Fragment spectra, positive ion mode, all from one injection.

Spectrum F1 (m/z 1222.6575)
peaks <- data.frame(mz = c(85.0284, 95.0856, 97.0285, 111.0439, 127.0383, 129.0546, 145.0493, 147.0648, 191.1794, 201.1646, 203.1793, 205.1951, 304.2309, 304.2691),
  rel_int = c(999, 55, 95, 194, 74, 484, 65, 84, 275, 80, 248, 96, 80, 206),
  label = c("C4H5O2+", "C7H11+", "C5H5O2+", "C6H7O2+", "C6H7O3+", "C6H9O3+", "C6H9O4+", "C6H11O4+", "C14H23+", "C15H21+", "C15H23+", "C15H25+", NA, NA))
What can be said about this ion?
[M+NH4]+ of C59H96O25; a weak lead is CC1OC(OC2C(CO)OC(OC(=O)C34CCC(C)(C)CC3C3=CCC5C6(C)CCC(OC7OCC(OC8OC(CO)C(O)C(O)C8O)C(O)C7OC7OC(C)C(O)C(O)C7O)C(C)(C)C6CCC5(C)C3(C)CC4)C(O)C2O)C(O)C(O)C1O or something close to it. Class: Prenol lipids. Retention 5.1 min.

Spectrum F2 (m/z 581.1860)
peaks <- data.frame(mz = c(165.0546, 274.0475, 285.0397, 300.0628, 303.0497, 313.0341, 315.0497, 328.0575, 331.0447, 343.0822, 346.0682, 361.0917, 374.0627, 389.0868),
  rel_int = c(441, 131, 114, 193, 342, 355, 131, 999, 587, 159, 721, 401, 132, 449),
  label = c("C9H9O3+", "C14H10O6+•", "C15H9O6+", "C16H12O6+•", "C15H11O7+", "C16H9O7+", "C16H11O7+", "C17H12O7+•", "C16H11O8+", NA, "C17H14O8+•", "C18H17O8+", "C18H14O9+•", "C19H17O9+"))
Identity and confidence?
[M+H]+ of C27H32O14; a weak lead is COc1ccc(-c2oc3c(OC)c(OC)c(OC)c(OC)c3c(=O)c2OC2OC(CO)C(O)C(O)C2O)cc1OC or something close to it. Class: Flavonoids. Retention 4.2 min.

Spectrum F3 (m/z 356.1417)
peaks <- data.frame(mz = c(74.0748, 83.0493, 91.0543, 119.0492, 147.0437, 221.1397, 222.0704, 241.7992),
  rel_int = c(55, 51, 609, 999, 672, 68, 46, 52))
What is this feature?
Fragments with one fitting formula: 91.0543 C7H7+, 83.0493 C5H7O+. Possible markers: 91.0543 (benzyl or tropylium). Candidate ion formulas, none certain: C19H22N3O2S+ (81% of fragment height). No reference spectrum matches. Retention 2.3 min.

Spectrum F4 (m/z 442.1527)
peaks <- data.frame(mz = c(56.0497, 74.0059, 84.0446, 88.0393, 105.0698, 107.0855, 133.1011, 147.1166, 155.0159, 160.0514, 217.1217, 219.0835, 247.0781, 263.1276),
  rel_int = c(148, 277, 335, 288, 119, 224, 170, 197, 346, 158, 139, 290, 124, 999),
  label = c("C3H6N+", "C2H4NS+", "C4H6NO+", "C3H6NO2+", "C8H9+", "C8H11+", "C10H13+", "C11H15+", "C7H7O2S+", "C10H8O2+•", "C14H17O2+", "C13H15OS+", "C14H15O2S+", "C15H19O4+"))
Best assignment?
C20H28NO8S+; most likely C20H27NO8S as [M+H]+. No structure assigned. This scan alone may not settle the call. Retention 3.2 min.
Structure candidates for C20H27NO8S [M+H]+, most likely first: CC(=O)NC(CSCC(=O)C12CC(C)(C)CC1C=C(C(=O)O)C2CC(=O)O)C(=O)O: 0.44; something else: 0.56

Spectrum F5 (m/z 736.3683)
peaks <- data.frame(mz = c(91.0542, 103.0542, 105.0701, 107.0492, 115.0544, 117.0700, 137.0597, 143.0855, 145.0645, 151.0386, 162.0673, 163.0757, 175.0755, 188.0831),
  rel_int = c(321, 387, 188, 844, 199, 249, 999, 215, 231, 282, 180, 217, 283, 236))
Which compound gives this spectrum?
Candidate ion formulas, none certain: C41H54NO11+ (96% of fragment height). The first would be C41H53NO11 as [M+H]+. Assuming C41H54NO11+: assigned ions: 175.0755 C11H11O2+, 163.0757 C10H11O2+, 151.0386 C8H7O3+, 145.0645 C10H9O+, 143.0855 C11H11+, 137.0597 C8H9O2+, 117.0700 C9H9+, 115.0544 C9H7+, 107.0492 C7H7O+, 105.0701 C8H9+, 103.0542 C8H7+, 91.0542 C7H7+. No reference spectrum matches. Retention 6.0 min.

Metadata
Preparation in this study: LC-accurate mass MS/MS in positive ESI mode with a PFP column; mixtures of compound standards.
Sample metadata: material: mixture of reference compounds (metabolites and exposome chemicals); run type: standard; method: positive ESI, PFP column
Title: 2022 CASMI Contest - Raw Data
MassIVE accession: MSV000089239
